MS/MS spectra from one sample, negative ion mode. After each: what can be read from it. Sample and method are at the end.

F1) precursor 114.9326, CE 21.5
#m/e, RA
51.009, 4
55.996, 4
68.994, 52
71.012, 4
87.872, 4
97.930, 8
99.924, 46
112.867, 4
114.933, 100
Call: Likely inorganic or metal-containing ion. This scan alone may not settle the call. The spectrum may be mixed. Retention time: 1554 s.

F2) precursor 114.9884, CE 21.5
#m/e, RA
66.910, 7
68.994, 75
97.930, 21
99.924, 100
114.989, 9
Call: Likely inorganic or metal-containing ion. This scan alone may not settle the call. The spectrum may be mixed. Retention time: 1554 s.

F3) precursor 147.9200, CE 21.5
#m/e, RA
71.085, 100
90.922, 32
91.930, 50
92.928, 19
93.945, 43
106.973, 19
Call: Likely inorganic or metal-containing ion. Retention time: 1555 s.

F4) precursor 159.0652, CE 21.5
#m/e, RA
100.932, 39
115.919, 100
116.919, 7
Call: Likely inorganic or metal-containing ion. The spectrum may be mixed. Retention time: 1555 s.

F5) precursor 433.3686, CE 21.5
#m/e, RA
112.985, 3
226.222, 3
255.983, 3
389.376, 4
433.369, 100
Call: Tentative composition C28H49O3-. This scan alone may not settle the call. Retention time: 1555 s.

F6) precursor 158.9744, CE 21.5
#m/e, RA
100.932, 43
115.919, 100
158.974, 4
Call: Likely inorganic or metal-containing ion. Retention time: 1555 s.

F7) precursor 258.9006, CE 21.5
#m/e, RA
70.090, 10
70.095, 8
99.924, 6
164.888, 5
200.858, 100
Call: Likely inorganic or metal-containing ion. This scan alone may not settle the call. Retention time: 1555 s.

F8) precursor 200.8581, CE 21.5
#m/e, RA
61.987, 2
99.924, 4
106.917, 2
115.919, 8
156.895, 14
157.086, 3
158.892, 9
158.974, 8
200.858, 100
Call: Likely inorganic or metal-containing ion. The spectrum may be mixed. Retention time: 1556 s.

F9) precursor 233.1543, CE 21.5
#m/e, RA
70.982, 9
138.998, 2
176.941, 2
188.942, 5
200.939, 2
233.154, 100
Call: Likely inorganic or metal-containing ion. This scan alone may not settle the call. Retention time: 1556 s.

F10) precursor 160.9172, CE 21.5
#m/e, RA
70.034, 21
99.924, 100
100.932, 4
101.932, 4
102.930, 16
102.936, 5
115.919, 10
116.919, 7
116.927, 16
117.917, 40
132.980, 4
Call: Likely inorganic or metal-containing ion. The spectrum may be mixed. Retention time: 1556 s.

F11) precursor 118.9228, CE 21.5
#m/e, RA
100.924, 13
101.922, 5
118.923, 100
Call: Likely inorganic or metal-containing ion. This scan alone may not settle the call. The spectrum may be mixed. Retention time: 1556 s.

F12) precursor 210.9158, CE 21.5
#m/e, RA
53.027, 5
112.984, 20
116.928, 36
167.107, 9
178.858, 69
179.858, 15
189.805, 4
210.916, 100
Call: Likely inorganic or metal-containing ion. Retention time: 1557 s.

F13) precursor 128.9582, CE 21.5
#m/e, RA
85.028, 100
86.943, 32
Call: Likely inorganic or metal-containing ion. This scan alone may not settle the call. The spectrum may be mixed. Retention time: 1557 s.

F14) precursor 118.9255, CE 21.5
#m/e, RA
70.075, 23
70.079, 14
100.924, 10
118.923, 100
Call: Likely inorganic or metal-containing ion. This scan alone may not settle the call. The spectrum may be mixed. Retention time: 1557 s.

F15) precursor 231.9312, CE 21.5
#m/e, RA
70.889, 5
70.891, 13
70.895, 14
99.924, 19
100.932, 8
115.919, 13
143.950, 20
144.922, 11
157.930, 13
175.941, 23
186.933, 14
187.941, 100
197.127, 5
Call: Likely inorganic or metal-containing ion. Retention time: 1558 s.

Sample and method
Sample origin: Solanum lycopersicum
Acquired on: Thermo Q Exactive Plus Orbitrap
Preparation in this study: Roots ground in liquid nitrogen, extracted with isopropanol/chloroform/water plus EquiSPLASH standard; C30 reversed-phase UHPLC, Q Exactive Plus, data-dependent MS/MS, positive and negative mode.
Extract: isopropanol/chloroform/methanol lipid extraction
Strain: Moneymaker
Material: roots
Treatment: control (no waterlogging)
Method: C30 reversed phase, negative mode
Dataset: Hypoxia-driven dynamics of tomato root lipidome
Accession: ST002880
